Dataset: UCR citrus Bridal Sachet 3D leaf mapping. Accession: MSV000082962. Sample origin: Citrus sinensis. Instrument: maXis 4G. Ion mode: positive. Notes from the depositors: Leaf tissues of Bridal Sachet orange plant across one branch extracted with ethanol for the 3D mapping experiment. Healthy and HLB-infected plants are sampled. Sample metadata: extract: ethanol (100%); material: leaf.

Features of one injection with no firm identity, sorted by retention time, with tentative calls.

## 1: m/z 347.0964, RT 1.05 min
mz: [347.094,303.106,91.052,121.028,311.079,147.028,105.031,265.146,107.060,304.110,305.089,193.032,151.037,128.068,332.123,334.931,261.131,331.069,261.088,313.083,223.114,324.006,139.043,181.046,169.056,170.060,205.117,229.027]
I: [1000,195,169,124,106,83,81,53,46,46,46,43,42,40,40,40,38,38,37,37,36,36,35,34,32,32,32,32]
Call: Mass differences fit CO2 to 303.106.

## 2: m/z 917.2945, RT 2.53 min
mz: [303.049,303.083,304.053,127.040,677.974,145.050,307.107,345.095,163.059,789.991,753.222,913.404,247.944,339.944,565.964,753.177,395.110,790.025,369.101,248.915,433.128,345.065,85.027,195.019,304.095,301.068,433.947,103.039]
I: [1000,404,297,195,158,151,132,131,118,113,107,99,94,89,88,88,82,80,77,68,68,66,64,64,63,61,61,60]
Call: Ion C40H53O24+, likely [M+H]+ of C40H52O24; structure open.
Peak formulas, by exact mass: 85.027 C4H5O2+ | 103.039 C4H7O3+ | 145.050 C6H9O4+ | 163.059 C6H11O5+ | 301.068 C16H13O6+ | 303.049 C15H11O7+ | 303.083 C16H15O6+ | 345.065 C10H17O13+ | 345.095 C18H17O7+ | 369.101 C13H21O12+ | 395.110 C22H19O7+ | 433.128 C25H21O7+ | 753.177 C33H37O20+
Possible structures for C40H52O24 [M+H]+ (probability): 5% CC1CC(OCC2OC(Oc3c(-c4ccc(O)c(O)c4)oc4cc(O)cc(O)c4c3=O)C(OC3OC(C)C(O)C(O)C3O)C(O)C2O)C(O)C(O)C1OC1OC(CO)C(O)C(O)C1O (in silico) | 5% CC1CC(OCC2OC(Oc3c(-c4ccc(O)c(O)c4)oc4cc(O)cc(O)c4c3=O)C(OC3OC(C)C(O)C(O)C3O)C(OC3OC(CO)C(O)C(O)C3O)C2O)C(O)C(O)C1O (in silico) | 90% something else

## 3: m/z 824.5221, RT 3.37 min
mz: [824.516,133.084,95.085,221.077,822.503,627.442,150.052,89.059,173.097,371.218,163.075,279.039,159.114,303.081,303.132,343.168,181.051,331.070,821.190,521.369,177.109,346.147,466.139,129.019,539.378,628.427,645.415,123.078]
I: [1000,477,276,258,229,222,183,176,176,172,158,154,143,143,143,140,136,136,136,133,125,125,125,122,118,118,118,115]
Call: Low-mass fragments fit 89.059 C4H9O2+. Possible markers: 89.059 (polyethylene glycol unit).

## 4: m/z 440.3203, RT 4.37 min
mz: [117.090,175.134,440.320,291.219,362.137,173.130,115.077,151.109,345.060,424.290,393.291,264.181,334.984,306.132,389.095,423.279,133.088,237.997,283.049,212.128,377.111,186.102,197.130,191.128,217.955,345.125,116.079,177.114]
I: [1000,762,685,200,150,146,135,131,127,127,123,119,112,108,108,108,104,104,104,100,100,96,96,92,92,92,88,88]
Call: Tentative formulas, best first: C21H46NO8+, score 0.10.

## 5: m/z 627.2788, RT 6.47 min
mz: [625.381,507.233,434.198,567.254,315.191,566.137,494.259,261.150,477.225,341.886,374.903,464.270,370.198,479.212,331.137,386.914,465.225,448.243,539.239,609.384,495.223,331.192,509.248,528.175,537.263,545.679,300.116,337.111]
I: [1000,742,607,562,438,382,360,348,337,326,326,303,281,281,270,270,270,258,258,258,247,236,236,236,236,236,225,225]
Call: Mass differences fit C2H4O2 to 567.254, C6H10O5 to 465.225.

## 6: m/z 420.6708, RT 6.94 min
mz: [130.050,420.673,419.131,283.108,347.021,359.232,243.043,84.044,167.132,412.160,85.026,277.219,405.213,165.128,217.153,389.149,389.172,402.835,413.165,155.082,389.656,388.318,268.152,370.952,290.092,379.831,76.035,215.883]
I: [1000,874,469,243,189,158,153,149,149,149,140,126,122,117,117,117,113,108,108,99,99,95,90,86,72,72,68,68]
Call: Low-mass fragments fit 165.128 C11H17O+, 130.050 C5H8NO3+, 84.044 C4H6NO+.

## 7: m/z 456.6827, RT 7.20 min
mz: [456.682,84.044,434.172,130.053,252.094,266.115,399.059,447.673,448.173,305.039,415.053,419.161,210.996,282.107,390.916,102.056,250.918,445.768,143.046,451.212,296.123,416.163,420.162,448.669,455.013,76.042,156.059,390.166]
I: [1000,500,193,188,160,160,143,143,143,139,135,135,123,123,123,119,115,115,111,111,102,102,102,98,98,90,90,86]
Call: Low-mass fragments fit 102.056 C4H8NO2+, 84.044 C4H6NO+. Possible markers: 84.044 (glutamate or glutamine fragment).

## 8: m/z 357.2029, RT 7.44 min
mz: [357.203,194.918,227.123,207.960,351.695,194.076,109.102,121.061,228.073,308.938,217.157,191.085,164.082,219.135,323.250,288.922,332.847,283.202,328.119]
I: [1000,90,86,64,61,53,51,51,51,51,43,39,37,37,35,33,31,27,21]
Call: Mass differences fit C2H2O3 to 283.202. Low-mass fragments fit 109.102 C8H13+.
